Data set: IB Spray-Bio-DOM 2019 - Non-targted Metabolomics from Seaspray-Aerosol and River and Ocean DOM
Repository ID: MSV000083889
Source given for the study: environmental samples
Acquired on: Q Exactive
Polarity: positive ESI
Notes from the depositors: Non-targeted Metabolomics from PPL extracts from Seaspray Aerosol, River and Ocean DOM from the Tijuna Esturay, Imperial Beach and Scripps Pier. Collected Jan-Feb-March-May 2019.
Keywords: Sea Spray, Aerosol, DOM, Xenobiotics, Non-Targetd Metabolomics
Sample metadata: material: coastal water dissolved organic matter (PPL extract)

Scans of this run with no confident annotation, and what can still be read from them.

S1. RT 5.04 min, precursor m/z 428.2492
{"data": {"97.0650": [7, "C6H9O+"], "109.0649": [6, "C7H9O+"], "117.0547": [100, "C5H9O3+"], "125.0599": [11, "C7H9O2+"], "129.0912": [9, "C7H13O2+"], "157.0864": [9, "C8H13O3+"], "161.0813": [13, "C7H13O4+"], "215.1065": [6, "C14H15O2+"], "227.1072": [7, "C15H15O2+"], "269.1187": 6, "287.1314": 9, "301.1451": 9, "305.1406": 7, "315.1242": 7, "319.1227": 6, "319.1562": 6, "329.1403": 13, "333.1357": 11, "347.1508": 18, "351.1462": 6, "357.1355": 8, "361.1309": 7, "365.1615": 13, "375.1464": 21, "393.1176": 7, "393.1575": 26, "411.1693": 13, "428.2509": [53, "C18H38NO10+ precursor"]}}
Result: Likely formula C18H34O10 ([M+NH4]+, ion C18H38NO10+). (p = 0.84)

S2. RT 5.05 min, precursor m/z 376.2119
{"data": {"85.0648": [1, "C5H9O+"], "93.0699": [2, "C7H9+"], "95.0494": [1, "C6H7O+"], "107.0856": [4, "C8H11+"], "109.0649": [2, "C7H9O+"], "125.0963": [2, "C8H13O+"], "135.0805": [1, "C9H11O+"], "153.0910": [2, "C9H13O2+"], "188.1065": [1, "C12H14NO+"], "206.1177": [17, "C12H16NO2+"], "235.0964": [1, "C13H15O4+"], "263.0913": [1, "C14H15O5+"], "281.1024": 2, "295.1176": 2, "298.1804": [1, "C19H24NO2+ (C2H6O3 lost)"], "309.0969": 1, "313.1280": 2, "316.1913": [1, "C19H26NO3+ (C2H4O2 lost)"], "323.1127": 1, "323.1489": 1, "327.1069": 1, "332.2224": [5, "C20H30NO3+ (CO2 lost)"], "340.1913": [2, "C21H26NO3+ (2 H2O lost)"], "341.1229": 2, "341.1599": 1, "358.1656": 1, "358.2028": 9, "376.2119": [100, "C21H30NO5+ precursor"]}}
Result: Likely formula C21H29NO5 ([M+H]+, ion C21H30NO5+). (p = 0.76)

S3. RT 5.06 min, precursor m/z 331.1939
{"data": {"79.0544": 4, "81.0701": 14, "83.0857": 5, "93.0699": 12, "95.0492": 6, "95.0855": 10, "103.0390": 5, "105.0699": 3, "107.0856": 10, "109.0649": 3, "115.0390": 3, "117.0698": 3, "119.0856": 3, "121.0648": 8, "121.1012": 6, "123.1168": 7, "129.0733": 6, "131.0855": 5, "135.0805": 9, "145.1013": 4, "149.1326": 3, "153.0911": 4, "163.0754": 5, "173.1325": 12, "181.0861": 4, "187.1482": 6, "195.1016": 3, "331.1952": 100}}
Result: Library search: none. Tentative formulas, best first: C17H31O4S+, score 0.65. If right, neutral C17H30O4S, [M+H]+. Assuming C17H31O4S+: fragments: 195.1016 C11H15O3+, 187.1482 C14H19+, 181.0861 C10H13O3+, 173.1325 C13H17+, 163.0754 C10H11O2+, 153.0911 C9H13O2+, 149.1326 C11H17+, 145.1013 C11H13+, 135.0805 C9H11O+, 131.0855 C10H11+, 129.0733 C7H13S+, 123.1168 C9H15+, 121.1012 C9H13+, 121.0648 C8H9O+, 119.0856 C9H11+, 117.0698 C9H9+, 115.0390 C5H7O3+, 109.0649 C7H9O+, 107.0856 C8H11+, 105.0699 C8H9+, 103.0390 C4H7O3+, 95.0855 C7H11+, 95.0492 C6H7O+, 93.0699 C7H9+, 83.0857 C6H11+, 81.0701 C6H9+, 79.0544 C6H7+.

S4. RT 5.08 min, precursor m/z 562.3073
{"data": {"87.0442": [7, "C4H7O2+"], "89.0598": [8, "C4H9O2+"], "103.0390": [59, "C4H7O3+"], "103.0753": [5, "C5H11O2+"], "107.0701": 1, "117.0546": [100, "C5H9O3+"], "117.0906": 1, "121.0860": 1, "131.0703": 3, "133.0858": [6, "C6H13O3+"], "147.0652": [5, "C6H11O4+"], "147.1015": 2, "161.0809": [10, "C7H13O4+"], "163.0966": 2, "175.0969": 1, "177.1125": 1, "191.0913": 2, "207.1225": 1, "235.1176": 2, "249.1330": 1, "562.3154": 2}}
Result: [M+NH4]+ of C23H44O14; best candidate, uncertain: COC(=O)COCCOCCOCCOCCOCCOCCOCCOCCOCCOCC(=O)O. Class: Carboxylic acids and derivatives. (p = 0.63).
Chance of each structure for C23H44O14 [M+NH4]+: COC(=O)COCCOCCOCCOCCOCCOCCOCCOCCOCCOCC(=O)O 0.63; other 0.37

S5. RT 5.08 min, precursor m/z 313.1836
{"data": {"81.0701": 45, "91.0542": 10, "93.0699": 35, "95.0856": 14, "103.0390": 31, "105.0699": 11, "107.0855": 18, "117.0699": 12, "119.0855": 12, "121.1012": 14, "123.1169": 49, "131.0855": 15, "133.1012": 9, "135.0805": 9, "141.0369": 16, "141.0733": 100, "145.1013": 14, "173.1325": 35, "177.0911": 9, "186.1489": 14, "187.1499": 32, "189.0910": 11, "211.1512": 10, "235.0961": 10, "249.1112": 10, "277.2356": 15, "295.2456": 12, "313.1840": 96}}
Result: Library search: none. Tentative formulas, best first: C17H29O3S+, score 0.28. Fragments with one fitting formula: 135.0805 C9H11O+, 133.1012 C10H13+, 123.1169 C9H15+, 121.1012 C9H13+, 119.0855 C9H11+, 107.0855 C8H11+, 105.0699 C8H9+, 103.0390 C4H7O3+, 95.0856 C7H11+, 93.0699 C7H9+, 91.0542 C7H7+, 81.0701 C6H9+.

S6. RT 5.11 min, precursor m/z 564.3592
{"data": {"81.0701": 2, "87.0442": [100, "C4H7O2+"], "88.0479": 2, "89.0598": [36, "C4H9O2+ (*CCOCCO)"], "95.0493": [9, "C6H7O+"], "97.0648": 2, "101.0600": 1, "103.0391": 4, "105.0698": 2, "109.0648": 2, "111.0442": 2, "113.0597": [26, "C6H9O2+"], "117.0547": [4, "C5H9O3+"], "117.0911": 3, "119.0856": 2, "121.0650": 2, "125.0596": 2, "131.0703": [13, "C6H11O3+"], "133.0860": [20, "C6H13O3+ (*CCOCCOCCO)"], "137.0599": 2, "139.0755": 4, "157.0867": 4, "175.0970": [4, "C8H15O4+"], "177.1124": [5, "C8H17O4+ (*CCOCCOCCOCCO)"], "201.1128": 2, "219.1228": 2, "447.3465": 1, "483.2772": 2}}
Result: [M+NH4]+ of C24H50O13, probably dodecaethylene glycol, OCCOCCOCCOCCOCCOCCOCCOCCOCCOCCOCCOCCO. Class: Organooxygen compounds. (p = 0.86).
Chance of each structure for C24H50O13 [M+NH4]+: dodecaethylene glycol, OCCOCCOCCOCCOCCOCCOCCOCCOCCOCCOCCOCCO 0.86; other 0.14

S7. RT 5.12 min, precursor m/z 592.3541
{"data": {"87.0442": [7, "C4H7O2+"], "89.0598": [40, "C4H9O2+ (*CCOCCO)"], "103.0392": 1, "117.0547": [100, "C5H9O3+"], "117.0909": 1, "131.0704": 2, "133.0860": [24, "C6H13O3+ (*CCOCCOCCO)"], "161.0809": [10, "C7H13O4+"], "177.1122": [6, "C8H17O4+ (*CCOCCOCCOCCO)"], "575.3264": 1}}
Result: [M+NH4]+ of C25H50O14, probably COC(=O)COCCOCCOCCOCCOCCOCCOCCOCCOCCOCCOCCO. Class: Carboxylic acids and derivatives. (p = 0.74).
Chance of each structure for C25H50O14 [M+NH4]+: COC(=O)COCCOCCOCCOCCOCCOCCOCCOCCOCCOCCOCCO 0.74; other 0.26

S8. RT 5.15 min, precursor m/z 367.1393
{"data": {"145.1013": [29, "C11H13+"], "157.1013": [37, "C12H13+"], "159.1171": [29, "C12H15+"], "161.0962": [27, "C11H13O+"], "171.1168": [31, "C13H15+"], "173.0961": [36, "C12H13O+"], "177.0909": [27, "C11H13O2+"], "187.1118": [34, "C13H15O+"], "201.0911": [42, "C13H13O2+"], "215.1067": [38, "C14H15O2+"], "229.1221": [43, "C15H17O2+"], "243.1014": [35, "C15H15O3+"], "243.1381": [35, "C16H19O2+"], "257.1176": [34, "C16H17O3+"], "257.1537": 30, "261.1129": [30, "C15H17O4+"], "275.1286": [37, "C16H19O4+ (C2H4O4 lost)"], "281.2014": 100, "285.1489": 44, "289.1082": [33, "C16H17O5+ (C2H6O3 lost)"], "303.1237": [50, "C17H19O5+ (CH2O2 + H2O lost)"], "303.1596": 39, "321.1340": [37, "C17H21O6+ (CH2O2 lost)"], "331.1177": [32, "C18H19O6+ (2 H2O lost)"], "331.1547": 50, "349.1293": [48, "C18H21O7+ (H2O lost)"], "349.1670": 43, "367.1382": [53, "C18H23O8+ precursor"]}}
Result: Likely formula C18H22O8 ([M+H]+, ion C18H23O8+). (p = 0.86)

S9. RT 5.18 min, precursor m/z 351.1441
{"data": {"145.1013": [24, "C11H13+"], "157.1014": [28, "C12H13+"], "171.1168": [29, "C13H15+"], "173.0962": [23, "C12H13O+"], "185.0960": [24, "C13H13O+"], "199.1118": [31, "C14H15O+"], "203.1063": [24, "C13H15O2+"], "213.0914": [24, "C14H13O2+"], "213.1272": [24, "C15H17O+"], "217.1221": [24, "C14H17O2+"], "227.1068": [32, "C15H15O2+"], "238.9766": 68, "241.1222": [32, "C16H17O2+"], "245.1162": 30, "259.1336": [32, "C16H19O3+ (C2H4O4 lost)"], "269.1176": [26, "C17H17O3+ (CH6O4 lost)"], "269.1536": 24, "273.1130": [30, "C16H17O4+ (C2H6O3 lost)"], "287.1284": [52, "C17H19O4+ (CH2O2 + H2O lost)"], "287.1643": 32, "291.1248": 25, "305.1393": [42, "C17H21O5+ (CH2O2 lost)"], "315.1231": [34, "C18H19O5+ (2 H2O lost)"], "315.1598": 32, "319.8929": 100, "333.1354": 51, "333.1733": 30, "351.1456": [70, "C18H23O7+ precursor"]}}
Result: Likely formula C18H22O7 ([M+H]+, ion C18H23O7+). (p = 0.87)

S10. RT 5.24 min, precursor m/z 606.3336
{"data": {"87.0442": [19, "C4H7O2+"], "89.0598": [13, "C4H9O2+"], "95.0493": 1, "103.0391": [58, "C4H7O3+"], "103.0753": [4, "C5H11O2+"], "113.0598": 1, "117.0547": [100, "C5H9O3+ (*CCOCC(=O)OC)"], "117.0910": 1, "121.0860": 1, "131.0700": 3, "133.0860": [8, "C6H13O3+"], "147.0654": [5, "C6H11O4+"], "147.1018": 1, "161.0811": [10, "C7H13O4+ (*CCOCCOCC(=O)OC)"], "163.0966": 1, "177.1122": 2, "191.0909": 2, "207.1223": 1, "235.1174": 2, "249.1332": 1}}
Result: [M+NH4]+ of C25H48O15, probably COC(=O)COCCOCCOCCOCCOCCOCCOCCOCCOCCOCCOCC(=O)O. Class: Carboxylic acids and derivatives. (p = 0.71).
Chance of each structure for C25H48O15 [M+NH4]+: COC(=O)COCCOCCOCCOCCOCCOCCOCCOCCOCCOCCOCC(=O)O 0.71; other 0.29

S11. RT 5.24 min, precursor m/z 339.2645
{"data": {"81.0701": [47, "C6H9+"], "99.0804": [24, "C6H11O+"], "109.0648": [51, "C7H9O+"], "114.0914": [28, "C6H12NO+"], "119.0855": [9, "C9H11+"], "131.1179": [26, "C6H15N2O+"], "141.0910": [100, "C8H13O2+"], "145.1013": [8, "C11H13+"], "161.0961": [8, "C11H13O+"], "173.0962": [11, "C12H13O+"], "187.1118": 13, "191.1067": 8, "201.0907": 9, "215.1067": 14, "219.1009": 8, "229.1226": 12, "233.1167": 10, "243.1015": 9, "247.1320": 8, "257.1179": 11, "261.1133": 10, "271.2017": [16, "C14H27N2O3+ (C5H8 lost)"], "275.1287": 21, "293.1382": 13, "303.1237": 13, "303.1600": 9, "321.1350": 18, "339.2661": [57, "C19H35N2O3+ precursor"]}}
Result: Ion formula probably C19H35N2O3+. (p = 0.72)

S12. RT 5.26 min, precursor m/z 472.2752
{"data": {"83.0493": [6, "C5H7O+"], "95.0490": [6, "C6H7O+"], "109.0647": [8, "C7H9O+"], "111.0440": [6, "C6H7O2+"], "117.0546": [100, "C5H9O3+"], "135.0804": [6, "C9H11O+"], "137.0599": [6, "C8H9O2+"], "159.0805": [6, "C11H11O+"], "161.0810": [15, "C7H13O4+"], "167.0712": [6, "C9H11O3+"], "271.0965": 6, "299.1277": 6, "313.1433": 7, "327.1618": 6, "341.1392": 6, "345.1338": 7, "359.1494": 7, "373.1668": 10, "377.1196": 6, "377.1659": 6, "391.1330": 8, "391.1809": 10, "401.1607": 8, "409.1439": 8, "419.1761": 13, "437.1322": 10, "437.1948": 8, "472.2793": [48, "C20H42NO11+ precursor"]}}
Result: Ion formula probably C20H42NO11+. (p = 0.57).
Chance of each structure for C20H38O11 [M+NH4]+: Methyl cellulose, COCC1OC(OC2C(COC)OC(OC)C(OC)C2OC)C(OC)C(OC)C1OC 0.13; COCC1OC(OC2(COC)OC(COC)C(OC)C2OC)C(OC)C(OC)C1OC 0.09; CCOC1OC(OC)C(OC)C(OC)C1OC1OC(COC)C(OC)C(OC)C1OC 0.04; COCC1OC(OC2C(OC)C(OC)COC2(COC)OC)C(OC)C(OC)C1OC 0.04; COCC1OC(OC2C(COC)OC(COC)(OC)C2OC)C(OC)C(OC)C1OC 0.03; other 0.67

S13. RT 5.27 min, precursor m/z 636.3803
{"data": {"83.0495": 1, "87.0443": [8, "C4H7O2+"], "89.0598": [44, "C4H9O2+ (*CCOCCO)"], "93.0701": 1, "95.0494": 2, "103.0392": 1, "103.0755": 2, "105.0701": 1, "107.0495": 1, "109.0649": 2, "111.0446": 1, "117.0547": [100, "C5H9O3+"], "117.0910": 2, "125.0601": 1, "131.0702": 1, "133.0860": [29, "C6H13O3+ (*CCOCCOCCO)"], "135.0446": 1, "135.0803": 1, "139.0393": 1, "151.0760": 1, "153.0553": 1, "161.0809": [12, "C7H13O4+"], "163.0758": 1, "175.0757": 1, "177.1125": [8, "C8H17O4+ (*CCOCCOCCOCCO)"], "256.1245": 1, "447.3516": 1, "619.3524": 1}}
Result: [M+NH4]+ of C27H54O15, probably COC(=O)COCCOCCOCCOCCOCCOCCOCCOCCOCCOCCOCCOCCO. Class: Carboxylic acids and derivatives. (p = 0.73).
Chance of each structure for C27H54O15 [M+NH4]+: COC(=O)COCCOCCOCCOCCOCCOCCOCCOCCOCCOCCOCCOCCO 0.73; O=C(O)CCOCCOCCOCCOCCOCCOCCOCCOCCOCCOCCOCCOCCO 0.06; other 0.21

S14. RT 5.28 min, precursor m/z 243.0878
{"data": {"95.0491": [1, "C6H7O+"], "95.0856": 1, "97.0648": 1, "107.0856": 1, "109.0650": 1, "109.1012": 1, "119.0856": [1, "C9H11+"], "121.1012": 1, "123.0804": 2, "137.0963": 1, "147.0806": 1, "151.0755": 1, "155.1066": 1, "165.0911": 2, "169.0860": 1, "172.0870": [19, "C10H10N3+ (C2HNO2 lost)"], "174.1027": 1, "179.1065": 1, "183.1015": 2, "190.0972": 1, "193.0861": 1, "197.1170": 1, "197.1330": 1, "198.0661": [3, "C11H8N3O+ (CH3NO lost)"], "200.0819": [3, "C11H10N3O+ (HNCO lost)"], "216.0770": [17, "C11H10N3O2+ (HCN lost)"], "218.0926": 1, "243.0878": [100, "C12H11N4O2+ precursor"]}}
Result: [M+H]+ of C12H10N4O2, probably lumichrome, Cc1cc2nc3[nH]c(=O)[nH]c(=O)c3nc2cc1C. Class: Pteridines and derivatives. (p = 0.75).
Chance of each structure for C12H10N4O2 [M+H]+: lumichrome, Cc1cc2nc3[nH]c(=O)[nH]c(=O)c3nc2cc1C 0.75; 8,9-dimethyl-1H-pyrimido[5,4-c]cinnoline-2,4-dione, Cc1cc2nnc3c(=O)[nH]c(=O)[nH]c3c2cc1C 0.05; other 0.20

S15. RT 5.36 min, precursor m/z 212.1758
{"data": {"93.0700": 1, "107.0855": 1, "109.1013": 2, "110.0966": 2, "138.0913": 1, "152.1073": 2, "152.1435": [39, "C10H18N+ (CH4N2O lost)"], "153.0909": 1, "162.0549": 3, "166.1225": 4, "170.1540": [100, "C10H20NO+ (CH2N2 lost)"], "180.0648": 2, "180.1019": 4, "194.1163": 2, "212.1759": [78, "C11H22N3O+ precursor"]}}
Result: Likely formula C11H21N3O ([M+H]+, ion C11H22N3O+). (p = 0.81)

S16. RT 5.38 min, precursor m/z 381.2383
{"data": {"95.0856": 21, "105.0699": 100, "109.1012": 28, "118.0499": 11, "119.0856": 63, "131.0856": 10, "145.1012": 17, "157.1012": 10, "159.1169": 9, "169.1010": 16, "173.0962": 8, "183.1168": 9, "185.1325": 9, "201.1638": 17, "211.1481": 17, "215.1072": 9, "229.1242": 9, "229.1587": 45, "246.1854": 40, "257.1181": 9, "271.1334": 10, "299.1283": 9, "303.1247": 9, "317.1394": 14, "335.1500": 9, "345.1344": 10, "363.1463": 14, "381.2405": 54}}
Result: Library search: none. Tentative formulas, best first: C20H33N2O5+, score 0.41. Fragments with one fitting formula: 169.1010 C13H13+, 159.1169 C12H15+, 157.1012 C12H13+, 145.1012 C11H13+, 131.0856 C10H11+, 119.0856 C9H11+, 118.0499 C4H8NO3+, 109.1012 C8H13+, 105.0699 C8H9+, 95.0856 C7H11+.

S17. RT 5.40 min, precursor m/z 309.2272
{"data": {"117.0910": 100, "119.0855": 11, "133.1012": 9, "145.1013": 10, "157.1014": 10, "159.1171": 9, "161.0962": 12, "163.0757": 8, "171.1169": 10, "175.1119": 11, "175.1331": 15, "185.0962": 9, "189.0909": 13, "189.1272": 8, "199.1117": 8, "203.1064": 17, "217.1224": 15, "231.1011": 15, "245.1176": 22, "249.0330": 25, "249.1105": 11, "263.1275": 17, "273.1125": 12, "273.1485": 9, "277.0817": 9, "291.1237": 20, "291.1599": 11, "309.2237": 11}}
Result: Likely formula C15H32O6 ([M+H]+, ion C15H33O6+). Much of the strong signal is not assigned to this ion.

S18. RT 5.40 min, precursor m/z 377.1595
{"data": {"109.0648": [38, "C7H9O+"], "119.0857": [35, "C9H11+"], "145.1015": [37, "C11H13+"], "157.1010": [47, "C12H13+"], "164.1070": 53, "165.1106": 43, "173.0963": [37, "C12H13O+"], "183.1180": 48, "185.0962": [36, "C13H13O+"], "199.1119": [34, "C14H15O+"], "203.1065": [34, "C13H15O2+"], "211.1120": [44, "C15H15O+"], "225.1277": [52, "C16H17O+"], "229.1218": [35, "C15H17O2+"], "239.1436": [34, "C17H19O+"], "243.1384": [35, "C16H19O2+"], "253.1227": [47, "C17H17O2+"], "257.1171": [36, "C16H17O3+"], "267.1382": [48, "C18H19O2+"], "271.1334": [52, "C17H19O3+"], "285.1491": [59, "C18H21O3+ (C2H4O4 lost)"], "295.1331": [38, "C19H19O3+ (CH6O4 lost)"], "299.1289": [51, "C18H19O4+ (C2H6O3 lost)"], "313.1442": [93, "C19H21O4+ (CH2O2 + H2O lost)"], "317.1404": 36, "331.1551": [74, "C19H23O5+ (CH2O2 lost)"], "341.1387": [53, "C20H21O5+ (2 H2O lost)"], "359.1507": 100}}
Result: Likely formula C20H24O7 ([M+H]+, ion C20H25O7+). (p = 0.74).
Chance of each structure for C20H24O7 [M+H]+: Ailanthone, C=C1C(O)C2(O)OCC34C(CC5C(C)=CC(=O)C(O)C5(C)C23)OC(=O)CC14 0.06; CC1C(=O)OC2CC34C5CC(C(C)(C)C)C36CC(=O)OC6OC4(C(=O)O5)C21 0.05; Shinjudilactone, CC1=CC(=O)C(O)C2(C)C1CC1OC(=O)CC3C(C)C4(O)C(=O)OCC13C42 0.05; other 0.84

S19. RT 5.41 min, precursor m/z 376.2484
{"data": {"81.0700": [2, "C6H9+"], "97.0649": [2, "C6H9O+"], "109.0649": [2, "C7H9O+"], "136.1121": [3, "C9H14N+"], "164.1071": [20, "C10H14NO+"], "175.0754": [2, "C11H11O2+"], "182.1178": [8, "C10H16NO2+"], "203.1068": [2, "C13H15O2+"], "207.1017": [2, "C12H15O3+"], "232.1696": [4, "C15H22NO+"], "235.0960": [2, "C13H15O4+"], "253.1065": 3, "263.0922": 2, "263.1262": 2, "281.1023": 3, "291.0863": 2, "295.1180": 2, "295.1540": 2, "309.1031": 2, "309.1287": 2, "313.1284": 2, "323.1126": 2, "323.1489": 3, "327.1069": 3, "341.1233": 3, "358.1674": 5, "358.2373": [2, "C22H32NO3+ (H2O lost)"], "376.2491": [100, "C22H34NO4+ precursor"]}}
Result: Likely formula C22H33NO4 ([M+H]+, ion C22H34NO4+). (p = 0.75)
